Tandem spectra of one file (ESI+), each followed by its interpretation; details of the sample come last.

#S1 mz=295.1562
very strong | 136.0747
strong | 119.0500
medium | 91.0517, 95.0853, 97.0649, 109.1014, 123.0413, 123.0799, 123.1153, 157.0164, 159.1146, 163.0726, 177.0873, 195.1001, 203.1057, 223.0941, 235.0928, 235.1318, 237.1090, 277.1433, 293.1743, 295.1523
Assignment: Fragments with one fitting formula: 136.0747 C8H10NO+, 123.1153 C9H15+, 97.0649 C6H9O+, 95.0853 C7H11+. Formula candidates: C16H24ClN2O+ (score 0.14, explains 41%); C17H19N4O+ (score 0.09, explains 45%). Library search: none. RT 138 s.

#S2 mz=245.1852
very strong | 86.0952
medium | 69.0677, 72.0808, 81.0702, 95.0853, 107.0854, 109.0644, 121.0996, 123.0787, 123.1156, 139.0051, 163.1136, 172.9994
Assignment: Likely formula C12H24N2O3 ([M+H]+, ion C12H25N2O3+). Likely class: Carboxylic acids and derivatives. RT 166 s.
Annotated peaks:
- 123.1156 C9H15+
- 121.0996 C9H13+
- 109.0644 C7H9O+
- 107.0854 C8H11+
- 95.0853 C7H11+
- 86.0952 C5H12N+
- 81.0702 C6H9+
- 72.0808 C4H10N+

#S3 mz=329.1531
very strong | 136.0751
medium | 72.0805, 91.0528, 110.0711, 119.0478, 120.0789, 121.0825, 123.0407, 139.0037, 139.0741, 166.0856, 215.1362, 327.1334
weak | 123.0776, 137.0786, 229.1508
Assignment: Best ion formula, uncertain: C15H25N2O4S+. RT 186 s.
Annotated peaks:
- 166.0856 C9H12NO2+
- 139.0741 C8H11O2+
- 136.0751 C8H10NO+
- 119.0478 C8H7O+
- 91.0528 C7H7+
- 72.0805 C4H10N+

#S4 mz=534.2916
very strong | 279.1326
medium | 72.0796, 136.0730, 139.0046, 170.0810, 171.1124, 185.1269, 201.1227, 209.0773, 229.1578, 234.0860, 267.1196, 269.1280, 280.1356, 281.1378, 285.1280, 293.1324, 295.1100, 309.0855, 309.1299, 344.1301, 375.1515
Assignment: Best ion formula, uncertain: C26H40N5O7+. RT 215 s.
Annotated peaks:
- 375.1515 C19H23N2O6+
- 293.1324 C11H21N2O7+
- 279.1326 C14H19N2O4+
- 234.0860 C11H12N3O3+
- 229.1578 C16H21O+
- 201.1227 C9H17N2O3+
- 185.1269 C9H17N2O2+
- 171.1124 C8H15N2O2+
- 72.0796 C4H10N+

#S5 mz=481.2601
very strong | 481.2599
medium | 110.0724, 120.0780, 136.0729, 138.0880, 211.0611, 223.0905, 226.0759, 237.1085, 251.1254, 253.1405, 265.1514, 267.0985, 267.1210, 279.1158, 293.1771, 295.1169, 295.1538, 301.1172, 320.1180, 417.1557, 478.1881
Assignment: Best ion formula, uncertain: C20H42NaO11+. This ion alone may not settle the call. RT 220 s.

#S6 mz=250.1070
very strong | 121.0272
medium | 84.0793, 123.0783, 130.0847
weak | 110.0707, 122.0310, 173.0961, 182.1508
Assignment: Formula candidates: C13H16NO4+ (score 0.84, explains 42%). The first would be C13H15NO4 as [M+H]+. Under C13H16NO4+: fragments: 130.0847 C6H12NO2+, 121.0272 C7H5O2+, 84.0793 C5H10N+. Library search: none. RT 229 s.

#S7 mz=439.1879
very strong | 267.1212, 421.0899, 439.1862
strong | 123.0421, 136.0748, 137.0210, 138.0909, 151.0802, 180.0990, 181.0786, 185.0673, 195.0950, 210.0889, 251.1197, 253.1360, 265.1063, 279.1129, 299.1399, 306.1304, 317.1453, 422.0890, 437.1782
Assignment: Fragments with one fitting formula: 138.0909 C8H12NO+, 136.0748 C8H10NO+. No confident formula. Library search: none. RT 248 s.

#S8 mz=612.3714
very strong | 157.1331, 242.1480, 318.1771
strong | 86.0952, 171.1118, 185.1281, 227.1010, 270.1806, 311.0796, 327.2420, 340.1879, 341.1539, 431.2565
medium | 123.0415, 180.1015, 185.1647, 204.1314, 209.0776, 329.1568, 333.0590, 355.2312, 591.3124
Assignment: Fragments with one fitting formula: 171.1118 C8H15N2O2+, 157.1331 C8H17N2O+, 86.0952 C5H12N+. No confident formula. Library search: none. RT 262 s.

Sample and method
Species named by the depositors: Homo sapiens
Mass spectrometer: maXis
Method: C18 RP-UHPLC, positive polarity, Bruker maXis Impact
Extract: ethanol
Dataset: CIAO C18-LC-MS/MS Positive Polarity
Repository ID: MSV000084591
